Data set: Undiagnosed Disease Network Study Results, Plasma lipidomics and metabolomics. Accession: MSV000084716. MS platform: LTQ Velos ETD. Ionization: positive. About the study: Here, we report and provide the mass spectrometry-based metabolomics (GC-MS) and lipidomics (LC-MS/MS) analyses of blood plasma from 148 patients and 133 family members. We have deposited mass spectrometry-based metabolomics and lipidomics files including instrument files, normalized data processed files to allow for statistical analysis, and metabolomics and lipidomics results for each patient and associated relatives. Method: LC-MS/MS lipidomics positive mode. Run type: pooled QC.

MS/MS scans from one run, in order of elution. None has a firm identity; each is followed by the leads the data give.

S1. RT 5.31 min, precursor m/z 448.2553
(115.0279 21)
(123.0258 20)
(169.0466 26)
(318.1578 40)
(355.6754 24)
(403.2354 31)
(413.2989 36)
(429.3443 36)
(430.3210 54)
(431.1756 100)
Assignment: Losses from the precursor: CH3NO to 403.2354. Formula: undetermined. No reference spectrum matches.

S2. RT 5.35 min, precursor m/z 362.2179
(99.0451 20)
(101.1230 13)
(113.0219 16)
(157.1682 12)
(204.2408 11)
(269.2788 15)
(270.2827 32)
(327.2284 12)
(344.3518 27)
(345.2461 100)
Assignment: Ion formula C17H32NO7+; adduct and structure open. This scan alone may not settle the call. Some main peaks are unassigned, so the spectrum may be mixed.

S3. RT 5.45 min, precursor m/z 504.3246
(97.0650 6) "C6H9O+"
(99.0441 4)
(101.0600 3)
(113.0598 4)
(217.0995 8) "C10H18O3P+"
(319.1107 8) "C17H20O4P+"
(375.1728 100) "C21H28O4P+"
(431.2357 47) "C25H36O4P+ (loss of C4H11N)"
(447.1698 5)
(487.2984 12) "C29H44O4P+ (loss of NH3)"
Assignment: Tentative composition C29H47NO4P+. (p = 0.59).
Ranked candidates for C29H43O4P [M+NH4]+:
0.47 CC(C)(C)c1cc2c(c(C(C)(C)C)c1)OP(=O)(O)Oc1c(cc(C(C)(C)C)cc1C(C)(C)C)C2
0.53 none of these

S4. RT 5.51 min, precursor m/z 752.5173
(121.0651 20) "C8H9O+"
(131.0707 10) "C6H11O3+"
(133.0864 100) "C6H13O3+"
(147.0809 19) "C10H11O+"
(149.0965 8) "C10H13O+"
(165.0915 22) "C10H13O2+"
(177.1127 25) "C8H17O4+"
(233.1907 67) "C16H25O+"
(259.2063 10) "C18H27O+"
(277.2170 93) "C18H29O2+"
Assignment: Tentatively CC(C)(C)CC(C)(C)c1ccc(OCCOCCOCCOCCOCCOCCOCCOCCOCCOCCOCCOCCO)cc1 or a related isomer (C38H70O13, [M+NH4]+). (p = 0.51).
Ranked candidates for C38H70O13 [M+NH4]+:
0.42 CC(C)(C)CC(C)(C)c1ccc(OCCOCCOCCOCCOCCOCCOCCOCCOCCOCCOCCOCCO)cc1
0.17 CCCCCCCCc1ccc(OCCOCCOCCOCCOCCOCCOCCOCCOCCOCCOCCOCCO)cc1
0.41 none of these

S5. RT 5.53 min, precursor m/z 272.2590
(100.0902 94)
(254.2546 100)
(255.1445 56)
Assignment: Tentative composition C16H34NO2+.

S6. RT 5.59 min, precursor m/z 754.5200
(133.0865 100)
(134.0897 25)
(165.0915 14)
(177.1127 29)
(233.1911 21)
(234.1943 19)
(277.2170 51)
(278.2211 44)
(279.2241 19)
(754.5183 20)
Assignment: By mass alone: 133.0865 C6H13O3+. Often a marker: 133.0865 (polyethylene glycol unit); isomers are possible. Formula: undetermined. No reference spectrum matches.

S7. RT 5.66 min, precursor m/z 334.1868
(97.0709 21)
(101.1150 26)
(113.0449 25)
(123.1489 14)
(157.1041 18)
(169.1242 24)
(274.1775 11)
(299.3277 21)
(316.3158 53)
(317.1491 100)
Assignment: Ion formula C15H28NO7+; adduct and structure open. This scan alone may not settle the call.

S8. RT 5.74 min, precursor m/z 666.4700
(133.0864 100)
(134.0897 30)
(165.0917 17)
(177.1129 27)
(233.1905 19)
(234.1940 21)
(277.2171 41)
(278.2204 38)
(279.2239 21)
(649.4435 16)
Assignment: Ion C34H66NO11+, likely [M+NH4]+ of C34H62O11; structure open. The selected precursor is its M+2 isotope peak. (p = 0.80)

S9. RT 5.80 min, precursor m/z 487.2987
(319.1102 18) "C17H20O4P+"
(375.1729 100) "C21H28O4P+"
(431.2360 16) "C25H36O4P+ (loss of C4H8)"
Assignment: Tentatively CC(C)(C)c1cc2c(c(C(C)(C)C)c1)OP(=O)(O)Oc1c(cc(C(C)(C)C)cc1C(C)(C)C)C2 (C29H43O4P, [M+H]+). (p = 0.54).
Ranked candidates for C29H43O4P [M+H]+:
0.54 CC(C)(C)c1cc2c(c(C(C)(C)C)c1)OP(=O)(O)Oc1c(cc(C(C)(C)C)cc1C(C)(C)C)C2
0.04 CC(C)(C)c1ccc2c(C(C)(C)C)c1Cc1c(C(C)(C)C)ccc(c1C(C)(C)C)OP(=O)(O)O2
0.04 COP1(=O)Oc2c(cc(C(C)(C)C)cc2C(C)(C)C)-c2cc(C(C)(C)C)cc(C(C)(C)C)c2O1
0.04 CC(C)(C)c1cc2c(c(C(C)(C)C)c1)Cc1c(cc(C(C)(C)C)cc1C(C)(C)C)OP(=O)(O)O2
0.34 none of these

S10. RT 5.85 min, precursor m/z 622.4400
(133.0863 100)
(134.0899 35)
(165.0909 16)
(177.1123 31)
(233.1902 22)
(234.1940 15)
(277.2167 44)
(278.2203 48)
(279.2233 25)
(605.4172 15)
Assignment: By mass alone: 133.0863 C6H13O3+. Often a marker: 133.0863 (polyethylene glycol unit); isomers are possible. Formula: undetermined. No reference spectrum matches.

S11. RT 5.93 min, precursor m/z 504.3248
(97.0648 3)
(99.0442 2)
(165.0913 4)
(277.2167 4)
(319.1103 7) "C17H20O4P+"
(375.1728 100) "C21H28O4P+"
(431.2356 71) "C25H36O4P+ (loss of C4H11N)"
(487.2979 20) "C29H44O4P+ (loss of NH3)"
Assignment: Tentative composition C29H47NO4P+. (p = 0.59).
Ranked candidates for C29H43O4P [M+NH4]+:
0.47 CC(C)(C)c1cc2c(c(C(C)(C)C)c1)OP(=O)(O)Oc1c(cc(C(C)(C)C)cc1C(C)(C)C)C2
0.53 none of these

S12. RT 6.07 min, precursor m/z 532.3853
(121.0651 33) "C8H9O+"
(133.0864 100)
(165.0915 52) "C10H13O2+"
(177.1127 28)
(209.1179 24) "C12H17O3+"
(233.1907 45) "C16H25O+"
(277.2170 88) "C18H29O2+"
(375.1731 21)
(403.2338 33) "C20H35O8+"
(431.2361 17)
Assignment: [M+NH4]+ of C28H50O8, probably CC(C)(C)CC(C)(C)c1ccc(OCCOCCOCCOCCOCCOCCOCCO)cc1. (p = 0.73).
Ranked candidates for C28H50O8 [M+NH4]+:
0.73 CC(C)(C)CC(C)(C)c1ccc(OCCOCCOCCOCCOCCOCCOCCO)cc1
0.27 none of these

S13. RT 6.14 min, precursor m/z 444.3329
(121.0650 34) "C8H9O+"
(133.0863 53)
(165.0914 50) "C10H13O2+"
(177.1125 10)
(209.1178 24) "C12H17O3+"
(227.1286 8) "C12H19O4+"
(233.1906 17) "C16H25O+"
(277.2169 31)
(315.1809 100) "C16H27O6+"
(427.3064 11) "C24H43O6+ (loss of NH3)"
Assignment: [M+NH4]+ of C24H42O6, probably CC(C)(C)CC(C)(C)c1ccc(OCCOCCOCCOCCOCCO)cc1. Likely class: Benzene and substituted derivatives. (p = 0.71).
Ranked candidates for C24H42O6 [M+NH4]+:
0.71 CC(C)(C)CC(C)(C)c1ccc(OCCOCCOCCOCCOCCO)cc1
0.04 CCCCCC(C)(C)c1ccc(OCCOCCOCCOCCOCCO)cc1
0.25 none of these

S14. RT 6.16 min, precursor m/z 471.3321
(121.0650 85) "C8H9O+"
(133.0863 100)
(147.0808 24) "C10H11O+"
(165.0914 88) "C10H13O2+"
(177.1127 20)
(209.1178 26) "C12H17O3+"
(233.1906 74) "C16H25O+"
(277.2169 90) "C18H29O2+"
(315.1812 6) "C16H27O6+"
(359.2073 18) "C18H31O7+"
Assignment: Tentatively CC(C)(C)CC(C)(C)c1ccc(OCCOCCOCCOCCOCCOCCO)cc1 (C26H46O7, [M+H]+). Likely class: Benzene and substituted derivatives. (p = 0.67).
Ranked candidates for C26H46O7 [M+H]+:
0.67 CC(C)(C)CC(C)(C)c1ccc(OCCOCCOCCOCCOCCOCCO)cc1
0.33 none of these

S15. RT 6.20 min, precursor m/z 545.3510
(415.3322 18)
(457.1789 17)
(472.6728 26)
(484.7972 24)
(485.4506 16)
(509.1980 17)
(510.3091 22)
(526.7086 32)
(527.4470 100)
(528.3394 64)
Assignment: Tentative composition C31H50N2O4P+. This ion alone may not settle the call. Some main peaks are unassigned, so the spectrum may be mixed.

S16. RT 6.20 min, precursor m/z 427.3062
(121.0651 100) "C8H9O+"
(133.0864 87)
(147.0809 18) "C10H11O+"
(165.0915 93) "C10H13O2+"
(177.1128 13)
(209.1178 35) "C12H17O3+"
(227.1286 9) "C12H19O4+"
(233.1907 48) "C16H25O+"
(277.2170 50) "C18H29O2+"
(315.1810 49) "C16H27O6+"
Assignment: Tentatively CC(C)(C)CC(C)(C)c1ccc(OCCOCCOCCOCCOCCO)cc1 (C24H42O6, [M+H]+). (p = 0.69).
Ranked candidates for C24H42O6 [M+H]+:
0.69 CC(C)(C)CC(C)(C)c1ccc(OCCOCCOCCOCCOCCO)cc1
0.04 CCCCCC(C)(C)c1ccc(OCCOCCOCCOCCOCCO)cc1
0.27 none of these

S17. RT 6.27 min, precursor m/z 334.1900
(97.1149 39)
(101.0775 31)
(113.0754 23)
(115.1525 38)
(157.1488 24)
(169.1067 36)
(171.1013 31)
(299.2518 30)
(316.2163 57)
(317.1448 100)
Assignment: Formula: undetermined. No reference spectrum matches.

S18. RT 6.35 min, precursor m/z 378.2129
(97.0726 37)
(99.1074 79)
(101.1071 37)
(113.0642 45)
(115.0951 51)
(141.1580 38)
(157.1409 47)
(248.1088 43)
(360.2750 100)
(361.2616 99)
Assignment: By mass alone: 101.1071 C5H13N2+. Formula: undetermined. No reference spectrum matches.

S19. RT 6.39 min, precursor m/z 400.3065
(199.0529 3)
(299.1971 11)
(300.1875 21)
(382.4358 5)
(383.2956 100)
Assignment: Ion formula C22H42NO5+; adduct and structure open. This scan alone may not settle the call. Some main peaks are unassigned, so the spectrum may be mixed.

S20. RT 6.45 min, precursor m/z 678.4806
(121.0651 19) "C8H9O+"
(131.0708 8) "C6H11O3+"
(133.0864 100) "C6H13O3+"
(147.0809 15) "C10H11O+"
(165.0915 23) "C10H13O2+"
(177.1128 24) "C8H17O4+"
(209.1179 9) "C12H17O3+"
(247.2066 60) "C17H27O+"
(273.2221 8) "C19H29O+"
(291.2328 82) "C19H31O2+"
Assignment: Tentatively CCCCCCCCCc1ccc(OCCOCCOCCOCCOCCOCCOCCOCCOCCOCCO)cc1 or a related isomer (C35H64O11, [M+NH4]+). (p = 0.53).
Ranked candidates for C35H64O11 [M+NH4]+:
0.34 CCCCCCCCCc1ccc(OCCOCCOCCOCCOCCOCCOCCOCCOCCOCCO)cc1
0.06 CC(C)CC(C)CC(C)c1ccc(OCCOCCOCCOCCOCCOCCOCCOCCOCCOCCO)cc1
0.06 CCC(C)CCC(CC)c1ccc(OCCOCCOCCOCCOCCOCCOCCOCCOCCOCCO)cc1
0.04 CCCCCCC(C)(C)c1ccc(OCCOCCOCCOCCOCCOCCOCCOCCOCCOCCO)cc1
0.03 CC(C)CCCCCCc1ccc(OCCOCCOCCOCCOCCOCCOCCOCCOCCOCCO)cc1
0.47 none of these

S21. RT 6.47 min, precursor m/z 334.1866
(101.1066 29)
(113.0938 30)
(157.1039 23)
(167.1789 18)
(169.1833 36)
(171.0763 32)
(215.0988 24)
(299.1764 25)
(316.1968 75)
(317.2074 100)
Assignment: Ion formula C15H28NO7+; adduct and structure open. This scan alone may not settle the call. Some main peaks are unassigned, so the spectrum may be mixed.

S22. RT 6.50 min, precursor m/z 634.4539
(121.0651 23) "C8H9O+"
(131.0706 7) "C6H11O3+"
(133.0864 100) "C6H13O3+"
(147.0810 14) "C10H11O+"
(165.0916 29) "C10H13O2+"
(177.1128 25) "C8H17O4+"
(209.1180 11) "C12H17O3+"
(247.2066 57) "C17H27O+"
(273.2223 9) "C19H29O+"
(291.2328 87) "C19H31O2+"
Assignment: Tentatively Nonoxynol-9, CCCCCCCCCc1ccc(OCCOCCOCCOCCOCCOCCOCCOCCOCCO)cc1 (C33H60O10, [M+NH4]+). (p = 0.52).
Ranked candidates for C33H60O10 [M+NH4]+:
0.52 Nonoxynol-9, CCCCCCCCCc1ccc(OCCOCCOCCOCCOCCOCCOCCOCCOCCO)cc1
0.07 CCC(C)CCC(CC)c1ccc(OCCOCCOCCOCCOCCOCCOCCOCCOCCO)cc1
0.06 CCC(C)CC(C)(CC)c1ccc(OCCOCCOCCOCCOCCOCCOCCOCCOCCO)cc1
0.05 CCCCCCC(C)(C)c1ccc(OCCOCCOCCOCCOCCOCCOCCOCCOCCO)cc1
0.30 none of these

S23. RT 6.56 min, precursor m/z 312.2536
(95.0491 6) "C6H7O+"
(95.0855 4) "C7H11+"
(109.1013 7) "C8H13+"
(121.0649 32) "C8H9O+"
(121.0996 4)
(123.1171 4) "C9H15+"
(151.1497 4)
(165.0916 18) "C10H13O2+"
(183.1019 100) "C10H15O3+"
(307.9889 3)
Assignment: [M+NH4]+ of C18H30O3, probably NP-40, CC(C)(C)CC(C)(C)c1ccc(OCCOCCO)cc1. (p = 0.74).
Ranked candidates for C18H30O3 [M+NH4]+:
0.74 NP-40, CC(C)(C)CC(C)(C)c1ccc(OCCOCCO)cc1
0.26 none of these

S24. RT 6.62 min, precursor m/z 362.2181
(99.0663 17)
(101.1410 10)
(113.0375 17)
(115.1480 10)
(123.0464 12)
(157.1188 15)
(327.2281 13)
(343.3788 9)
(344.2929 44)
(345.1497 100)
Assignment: Ion formula C17H32NO7+; adduct and structure open. This scan alone may not settle the call.

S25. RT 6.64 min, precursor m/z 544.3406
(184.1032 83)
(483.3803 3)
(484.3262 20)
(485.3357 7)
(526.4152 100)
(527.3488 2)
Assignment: Tentative composition C28H51NO7P+. This scan alone may not settle the call. Some main peaks are unassigned, so the spectrum may be mixed.

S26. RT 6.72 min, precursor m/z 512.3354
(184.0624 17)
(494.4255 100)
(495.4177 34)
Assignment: Tentative composition C24H51NO8P+. This ion alone may not settle the call. Some main peaks are unassigned, so the spectrum may be mixed.

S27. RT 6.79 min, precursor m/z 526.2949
(181.0181 5)
(269.3032 2)
(311.2553 3)
(385.2773 32)
(467.3663 5)
(508.2829 100) "C30H34N7O+ (loss of H2O)"
(509.3824 4)
Assignment: Tentatively Almonertinib, C=CC(=O)Nc1cc(Nc2nccc(-c3cn(C4CC4)c4ccccc34)n2)c(OC)cc1N(C)CCN(C)C or a related isomer (C30H35N7O2, [M+H]+). This scan alone may not settle the call. (p = 0.63).
Ranked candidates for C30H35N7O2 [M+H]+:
0.18 Almonertinib, C=CC(=O)Nc1cc(Nc2nccc(-c3cn(C4CC4)c4ccccc34)n2)c(OC)cc1N(C)CCN(C)C
0.82 none of these

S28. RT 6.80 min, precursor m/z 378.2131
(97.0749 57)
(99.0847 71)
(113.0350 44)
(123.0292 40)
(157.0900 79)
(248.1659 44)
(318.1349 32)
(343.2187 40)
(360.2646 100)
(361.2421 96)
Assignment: By mass alone: 113.0350 C4H5N2O2+. Formula: undetermined. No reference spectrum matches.

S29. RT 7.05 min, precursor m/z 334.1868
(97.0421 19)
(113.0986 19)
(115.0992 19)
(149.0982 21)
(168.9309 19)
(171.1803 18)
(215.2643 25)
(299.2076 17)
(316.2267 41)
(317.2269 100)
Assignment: Ion formula C15H28NO7+; adduct and structure open. This scan alone may not settle the call.

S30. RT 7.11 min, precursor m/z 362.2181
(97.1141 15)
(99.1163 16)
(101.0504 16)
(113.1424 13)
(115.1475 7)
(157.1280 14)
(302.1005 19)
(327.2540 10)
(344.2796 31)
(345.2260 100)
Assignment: Ion formula C17H32NO7+; adduct and structure open. This scan alone may not settle the call. Some main peaks are unassigned, so the spectrum may be mixed.
